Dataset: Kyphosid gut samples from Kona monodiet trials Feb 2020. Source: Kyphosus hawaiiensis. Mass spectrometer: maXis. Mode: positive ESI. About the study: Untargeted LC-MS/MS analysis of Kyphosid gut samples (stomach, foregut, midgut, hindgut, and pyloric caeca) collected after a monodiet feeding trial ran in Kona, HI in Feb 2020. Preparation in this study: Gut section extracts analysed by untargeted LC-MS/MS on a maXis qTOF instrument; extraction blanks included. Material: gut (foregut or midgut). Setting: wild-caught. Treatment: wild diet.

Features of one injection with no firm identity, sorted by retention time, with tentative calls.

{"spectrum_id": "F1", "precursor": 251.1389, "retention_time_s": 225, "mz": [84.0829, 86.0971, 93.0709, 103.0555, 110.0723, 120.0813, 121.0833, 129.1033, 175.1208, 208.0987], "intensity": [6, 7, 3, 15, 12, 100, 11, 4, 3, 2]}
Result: [M+H]+ of C13H18N2O3; a weak lead is 2-[[(2S)-2-aminobutanoyl]amino]-3-phenylpropanoic acid, CCC(N)C(=O)NC(Cc1ccccc1)C(=O)O or something close to it. Confidence 0.51.
Peak assignments: 86.0971 C5H12N+ (C8H7NO3 lost); 103.0555 C8H7+ (C5H12N2O3 lost); 120.0813 C8H10N+ (C5H9NO3 lost); 129.1033 C6H13N2O+ (C7H6O2 lost)

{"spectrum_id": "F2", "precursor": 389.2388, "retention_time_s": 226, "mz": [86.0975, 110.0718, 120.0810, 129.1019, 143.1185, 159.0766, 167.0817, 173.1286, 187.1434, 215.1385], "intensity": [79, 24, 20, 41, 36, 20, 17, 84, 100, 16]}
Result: Likely formula C17H32N4O6 ([M+H]+, ion C17H33N4O6+). Confidence 0.93.
Peak assignments: 86.0975 C5H12N+; 110.0718 C5H8N3+; 120.0810 C8H10N+; 129.1019 C6H13N2O+; 143.1185 C7H15N2O+; 159.0766 C6H11N2O3+; 167.0817 C8H11N2O2+; 173.1286 C8H17N2O2+

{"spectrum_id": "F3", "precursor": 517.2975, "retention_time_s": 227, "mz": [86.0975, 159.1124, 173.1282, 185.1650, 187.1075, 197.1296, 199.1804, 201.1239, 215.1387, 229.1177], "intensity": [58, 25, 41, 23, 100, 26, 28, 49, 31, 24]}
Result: Likely formula C22H40N6O8 ([M+H]+, ion C22H41N6O8+). A better scan would help confirm this. Confidence 0.77.
Peak assignments: 86.0975 C5H12N+; 159.1124 C7H15N2O2+; 173.1282 C8H17N2O2+; 185.1650 C10H21N2O+; 187.1075 C8H15N2O3+; 197.1296 C10H17N2O2+; 199.1804 C11H23N2O+; 201.1239 C9H17N2O3+; 229.1177 C8H15N5O3+•

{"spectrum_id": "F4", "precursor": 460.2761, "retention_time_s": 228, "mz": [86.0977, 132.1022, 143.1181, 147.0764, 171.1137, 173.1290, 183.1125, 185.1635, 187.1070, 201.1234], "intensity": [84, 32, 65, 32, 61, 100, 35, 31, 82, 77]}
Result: Likely formula C20H37N5O7 ([M+H]+, ion C20H38N5O7+). Confidence 0.74.
Peak assignments: 132.1022 C6H14NO2+; 143.1181 C7H15N2O+; 147.0764 C5H11N2O3+; 171.1137 C8H15N2O2+; 173.1290 C8H17N2O2+; 183.1125 C9H15N2O2+; 201.1234 C9H17N2O3+

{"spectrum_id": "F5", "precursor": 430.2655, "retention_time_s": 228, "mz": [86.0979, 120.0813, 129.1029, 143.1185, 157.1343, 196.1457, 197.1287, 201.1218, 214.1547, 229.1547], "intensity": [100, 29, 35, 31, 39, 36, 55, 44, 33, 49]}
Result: Ion formula probably C19H36N5O6+. Another ion of the same compound would help confirm this. Confidence 0.86.
Peak assignments: 120.0813 C8H10N+; 129.1029 C6H13N2O+; 143.1185 C7H15N2O+; 157.1343 C8H17N2O+; 196.1457 C10H18N3O+; 197.1287 C10H17N2O2+; 214.1547 C10H20N3O2+; 229.1547 C11H21N2O3+

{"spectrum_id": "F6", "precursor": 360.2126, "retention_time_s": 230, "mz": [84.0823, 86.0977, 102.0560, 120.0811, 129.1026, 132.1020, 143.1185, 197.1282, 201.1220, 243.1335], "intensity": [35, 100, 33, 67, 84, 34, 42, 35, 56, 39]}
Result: Likely formula C16H29N3O6 ([M+H]+, ion C16H30N3O6+). Confidence 0.77.
Peak assignments: 102.0560 C4H8NO2+; 120.0811 C8H10N+; 129.1026 C6H13N2O+; 132.1020 C6H14NO2+; 143.1185 C7H15N2O+; 197.1282 C10H17N2O2+ (C6H13NO4 lost)

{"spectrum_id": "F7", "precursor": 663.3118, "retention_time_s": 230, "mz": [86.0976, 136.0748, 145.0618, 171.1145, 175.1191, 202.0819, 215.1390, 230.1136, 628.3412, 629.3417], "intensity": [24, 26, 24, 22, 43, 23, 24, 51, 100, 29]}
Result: No confident match or formula.

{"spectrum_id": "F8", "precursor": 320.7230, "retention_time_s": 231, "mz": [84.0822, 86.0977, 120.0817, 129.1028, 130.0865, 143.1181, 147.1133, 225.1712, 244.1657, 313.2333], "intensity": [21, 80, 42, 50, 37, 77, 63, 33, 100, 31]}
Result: Unknown.

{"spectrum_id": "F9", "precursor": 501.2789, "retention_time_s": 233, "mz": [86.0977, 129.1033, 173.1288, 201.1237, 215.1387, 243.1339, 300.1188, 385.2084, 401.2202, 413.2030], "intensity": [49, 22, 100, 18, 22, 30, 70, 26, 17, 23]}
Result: Fragments with one fitting formula: 173.1288 C8H17N2O2+.

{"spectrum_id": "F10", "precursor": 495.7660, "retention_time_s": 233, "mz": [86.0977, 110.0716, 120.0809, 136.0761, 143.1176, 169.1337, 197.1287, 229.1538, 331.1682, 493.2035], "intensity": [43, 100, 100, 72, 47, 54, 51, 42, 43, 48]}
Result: Fragments with one fitting formula: 169.1337 C9H17N2O+, 136.0761 C8H10NO+, 120.0809 C8H10N+, 110.0716 C5H8N3+.

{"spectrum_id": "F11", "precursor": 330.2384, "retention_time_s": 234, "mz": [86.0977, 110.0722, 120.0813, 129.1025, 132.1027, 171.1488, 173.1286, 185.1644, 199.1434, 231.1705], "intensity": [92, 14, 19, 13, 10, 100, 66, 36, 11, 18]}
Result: Likely formula C16H31N3O4 ([M+H]+, ion C16H32N3O4+). A better scan would help confirm this. Confidence 0.92.
Peak assignments: 110.0722 C5H8N3+; 120.0813 C8H10N+; 129.1025 C6H13N2O+; 132.1027 C6H14NO2+ (C10H18N2O2 lost); 171.1488 C9H19N2O+ (C7H13NO3 lost); 173.1286 C8H17N2O2+ (C8H15NO2 lost); 185.1644 C10H21N2O+ (C6H11NO3 lost); 231.1705 C11H23N2O3+ (C5H9NO lost)

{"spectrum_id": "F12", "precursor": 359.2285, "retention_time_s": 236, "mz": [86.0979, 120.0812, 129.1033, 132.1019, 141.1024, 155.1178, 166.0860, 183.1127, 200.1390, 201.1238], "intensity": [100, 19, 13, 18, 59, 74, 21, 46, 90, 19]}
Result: Composition C16H31N4O5+; not identified further. Confidence 1.00.
Peak assignments: 120.0812 C8H10N+; 129.1033 C6H13N2O+; 132.1019 C6H14NO2+; 141.1024 C7H13N2O+; 155.1178 C8H15N2O+; 166.0860 C9H12NO2+ (C7H19N3O3 lost); 183.1127 C9H15N2O2+ (C7H16N2O3 lost); 200.1390 C9H18N3O2+ (C7H13NO3 lost); 201.1238 C9H17N2O3+ (C7H14N2O2 lost)

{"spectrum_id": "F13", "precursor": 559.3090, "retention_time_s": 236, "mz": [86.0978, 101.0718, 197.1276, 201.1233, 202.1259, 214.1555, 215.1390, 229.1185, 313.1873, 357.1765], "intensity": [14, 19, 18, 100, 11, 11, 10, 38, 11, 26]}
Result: Likely formula C24H42N6O9 ([M+H]+, ion C24H43N6O9+). Confidence 0.72.
Peak assignments: 101.0718 C4H9N2O+; 197.1276 C8H15N5O+•; 201.1233 C9H17N2O3+; 214.1555 C10H20N3O2+; 215.1390 C10H19N2O3+; 229.1185 C10H17N2O4+

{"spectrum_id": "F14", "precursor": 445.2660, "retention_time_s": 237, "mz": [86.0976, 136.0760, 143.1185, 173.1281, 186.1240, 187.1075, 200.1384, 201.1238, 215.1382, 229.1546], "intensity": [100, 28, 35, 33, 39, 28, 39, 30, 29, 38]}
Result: Likely formula C20H36N4O7 ([M+H]+, ion C20H37N4O7+). A better scan would help confirm this. Confidence 0.87.
Peak assignments: 86.0976 C5H12N+; 136.0760 C8H10NO+; 143.1185 C7H15N2O+; 173.1281 C8H17N2O2+; 186.1240 C8H16N3O2+; 187.1075 C8H15N2O3+; 201.1238 C9H17N2O3+; 229.1546 C11H21N2O3+

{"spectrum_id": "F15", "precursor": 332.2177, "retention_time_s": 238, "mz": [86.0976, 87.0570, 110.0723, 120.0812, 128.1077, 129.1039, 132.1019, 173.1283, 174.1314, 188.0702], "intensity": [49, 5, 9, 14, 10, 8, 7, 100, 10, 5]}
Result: [M+H]+ of C15H29N3O5; a weak lead is Ser-Ile-Leu, CCC(C)C(NC(=O)C(N)CO)C(=O)NC(CC(C)C)C(=O)O or something close to it. Confidence 0.51.
Peak assignments: 86.0976 C5H12N+; 110.0723 C5H8N3+; 120.0812 C8H10N+; 128.1077 C7H14NO+; 132.1019 C6H14NO2+; 173.1283 C8H17N2O2+ (C7H13NO3 lost)
Chance of each structure for C15H29N3O5 [M+H]+: Ser-Ile-Ile, CCC(C)C(NC(=O)C(NC(=O)C(N)CO)C(C)CC)C(=O)O 16%; Ser-Ile-Leu, CCC(C)C(NC(=O)C(N)CO)C(=O)NC(CC(C)C)C(=O)O 10%; Ser-Leu-Leu, CC(C)CC(NC(=O)C(CC(C)C)NC(=O)C(N)CO)C(=O)O 4%; Ser-Leu-Ile, CCC(C)C(NC(=O)C(CC(C)C)NC(=O)C(N)CO)C(=O)O 4%; none of these 66%

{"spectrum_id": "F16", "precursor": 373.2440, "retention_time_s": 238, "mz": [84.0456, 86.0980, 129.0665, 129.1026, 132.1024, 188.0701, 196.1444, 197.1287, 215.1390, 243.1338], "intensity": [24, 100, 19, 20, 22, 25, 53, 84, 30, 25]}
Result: Likely formula C17H32N4O5 ([M+H]+, ion C17H33N4O5+). Confidence 0.96.
Peak assignments: 84.0456 C4H6NO+; 129.0665 C5H9N2O2+; 129.1026 C6H13N2O+; 132.1024 C6H14NO2+; 188.0701 C9H8N4O+•; 196.1444 C10H18N3O+ (C7H15NO4 lost); 197.1287 C10H17N2O2+ (C7H16N2O3 lost); 215.1390 C10H19N2O3+ (C7H14N2O2 lost); 243.1338 C11H19N2O4+ (C6H14N2O lost)

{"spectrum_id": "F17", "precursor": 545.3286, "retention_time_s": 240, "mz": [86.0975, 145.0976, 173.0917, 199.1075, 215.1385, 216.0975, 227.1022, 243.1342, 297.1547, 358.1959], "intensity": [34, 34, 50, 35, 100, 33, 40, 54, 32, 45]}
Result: Fragments with one fitting formula: 145.0976 C6H13N2O2+.

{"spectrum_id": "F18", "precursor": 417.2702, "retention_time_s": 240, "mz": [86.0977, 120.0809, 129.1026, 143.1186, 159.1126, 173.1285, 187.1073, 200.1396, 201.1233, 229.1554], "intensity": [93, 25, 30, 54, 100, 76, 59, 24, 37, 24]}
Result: Fragments with one fitting formula: 173.1285 C8H17N2O2+, 143.1186 C7H15N2O+, 129.1026 C6H13N2O+, 120.0809 C8H10N+.

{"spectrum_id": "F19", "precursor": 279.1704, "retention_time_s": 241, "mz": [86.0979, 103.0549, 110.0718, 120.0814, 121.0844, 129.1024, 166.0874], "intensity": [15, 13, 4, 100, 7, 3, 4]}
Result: [M+H]+ of C15H22N2O3; a weak lead is H-Phe-Leu-OH, CC(C)CC(NC(=O)C(N)Cc1ccccc1)C(=O)O or something close to it. Confidence 0.54.
Peak assignments: 103.0549 C8H7+ (C7H16N2O3 lost); 120.0814 C8H10N+ (C7H13NO3 lost)

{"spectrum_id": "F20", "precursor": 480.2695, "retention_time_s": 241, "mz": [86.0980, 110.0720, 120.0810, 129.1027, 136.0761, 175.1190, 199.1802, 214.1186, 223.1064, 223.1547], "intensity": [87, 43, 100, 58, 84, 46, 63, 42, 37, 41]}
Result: Fragments with one fitting formula: 136.0761 C8H10NO+, 129.1027 C6H13N2O+, 120.0810 C8H10N+, 110.0720 C5H8N3+.

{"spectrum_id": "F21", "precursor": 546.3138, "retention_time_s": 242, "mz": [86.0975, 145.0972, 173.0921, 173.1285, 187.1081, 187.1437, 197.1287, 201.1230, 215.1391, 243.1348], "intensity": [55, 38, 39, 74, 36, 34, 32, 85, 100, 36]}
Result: Fragments with one fitting formula: 173.1285 C8H17N2O2+, 173.0921 C7H13N2O3+, 145.0972 C6H13N2O2+.

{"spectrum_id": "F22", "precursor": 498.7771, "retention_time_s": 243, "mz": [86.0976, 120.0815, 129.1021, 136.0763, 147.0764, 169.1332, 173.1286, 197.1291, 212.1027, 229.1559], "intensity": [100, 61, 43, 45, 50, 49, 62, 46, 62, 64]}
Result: Fragments with one fitting formula: 173.1286 C8H17N2O2+, 147.0764 C5H11N2O3+, 136.0763 C8H10NO+, 129.1021 C6H13N2O+, 120.0815 C8H10N+.

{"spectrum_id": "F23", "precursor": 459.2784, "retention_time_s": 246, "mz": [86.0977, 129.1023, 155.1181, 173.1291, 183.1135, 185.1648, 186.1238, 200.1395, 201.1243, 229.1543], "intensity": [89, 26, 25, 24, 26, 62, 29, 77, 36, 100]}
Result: Fragments with one fitting formula: 173.1291 C8H17N2O2+, 155.1181 C8H15N2O+, 129.1023 C6H13N2O+.

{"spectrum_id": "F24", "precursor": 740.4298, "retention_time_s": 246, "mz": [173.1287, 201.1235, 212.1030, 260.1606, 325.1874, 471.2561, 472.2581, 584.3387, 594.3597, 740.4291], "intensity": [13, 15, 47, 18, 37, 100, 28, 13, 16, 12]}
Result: Likely formula C33H57N9O10 ([M+H]+, ion C33H58N9O10+). Class: Polypeptides. Confidence 0.84.
Peak assignments: 173.1287 C8H17N2O2+; 201.1235 C9H17N2O3+; 212.1030 C9H14N3O3+; 260.1606 C11H22N3O4+; 584.3387 C21H46N9O10+ (C12H12 lost); 594.3597 C23H48N9O9+ (C10H10O lost); 740.4291 C33H58N9O10+ precursor

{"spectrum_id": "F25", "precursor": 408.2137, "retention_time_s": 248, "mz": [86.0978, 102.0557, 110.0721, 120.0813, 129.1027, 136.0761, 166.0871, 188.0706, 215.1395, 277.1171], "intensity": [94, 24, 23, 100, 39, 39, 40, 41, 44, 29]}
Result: Likely formula C20H29N3O6 ([M+H]+, ion C20H30N3O6+). Confidence 0.94.
Peak assignments: 102.0557 C4H8NO2+; 110.0721 C5H8N3+; 120.0813 C8H10N+; 129.1027 C6H13N2O+; 136.0761 C8H10NO+; 166.0871 C9H12NO2+; 188.0706 C11H10NO2+; 215.1395 C10H19N2O3+ (C10H11NO3 lost)
Chance of each structure for C20H29N3O6 [M+H]+: Ile-Glu-Phe, CCC(C)C(N)C(=O)NC(CCC(=O)O)C(=O)NC(Cc1ccccc1)C(=O)O 17%; Leu-Glu-Phe, CC(C)CC(N)C(=O)NC(CCC(=O)O)C(=O)NC(Cc1ccccc1)C(=O)O 13%; none of these 70%

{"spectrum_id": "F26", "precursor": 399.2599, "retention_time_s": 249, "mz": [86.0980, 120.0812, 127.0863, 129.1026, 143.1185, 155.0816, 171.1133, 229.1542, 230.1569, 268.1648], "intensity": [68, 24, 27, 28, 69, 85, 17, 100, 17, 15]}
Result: Likely formula C19H34N4O5 ([M+H]+, ion C19H35N4O5+). Confidence 0.98.
Peak assignments: 120.0812 C8H10N+; 127.0863 C6H11N2O+; 129.1026 C6H13N2O+; 143.1185 C7H15N2O+; 155.0816 C7H11N2O2+; 171.1133 C8H15N2O2+

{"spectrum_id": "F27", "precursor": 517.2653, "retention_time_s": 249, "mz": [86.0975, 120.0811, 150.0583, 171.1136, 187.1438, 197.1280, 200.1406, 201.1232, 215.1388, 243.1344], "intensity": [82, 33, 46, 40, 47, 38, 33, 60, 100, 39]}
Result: Fragments with one fitting formula: 171.1136 C8H15N2O2+, 120.0811 C8H10N+.

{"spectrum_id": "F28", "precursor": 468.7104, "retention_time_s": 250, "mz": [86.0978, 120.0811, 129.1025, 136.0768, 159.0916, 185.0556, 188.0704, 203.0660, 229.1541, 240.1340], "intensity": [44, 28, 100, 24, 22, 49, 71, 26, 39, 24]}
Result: Fragments with one fitting formula: 159.0916 C10H11N2+, 129.1025 C6H13N2O+, 120.0811 C8H10N+.

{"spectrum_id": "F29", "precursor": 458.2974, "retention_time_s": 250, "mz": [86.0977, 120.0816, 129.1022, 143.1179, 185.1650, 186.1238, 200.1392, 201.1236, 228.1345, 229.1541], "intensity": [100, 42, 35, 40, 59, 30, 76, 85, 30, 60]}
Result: Ion formula probably C21H40N5O6+. This spectrum alone may not be enough to confirm it. Confidence 0.72.
Peak assignments: 86.0977 C5H12N+; 120.0816 C8H10N+; 129.1022 C6H13N2O+; 143.1179 C7H15N2O+; 185.1650 C10H21N2O+; 186.1238 C8H16N3O2+; 200.1392 C9H18N3O2+; 201.1236 C9H17N2O3+; 228.1345 C10H18N3O3+

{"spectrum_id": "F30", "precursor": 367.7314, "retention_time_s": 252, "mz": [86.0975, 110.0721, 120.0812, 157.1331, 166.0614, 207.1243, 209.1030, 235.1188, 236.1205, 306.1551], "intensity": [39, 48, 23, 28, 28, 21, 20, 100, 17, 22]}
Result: Fragments with one fitting formula: 120.0812 C8H10N+, 110.0721 C5H8N3+.
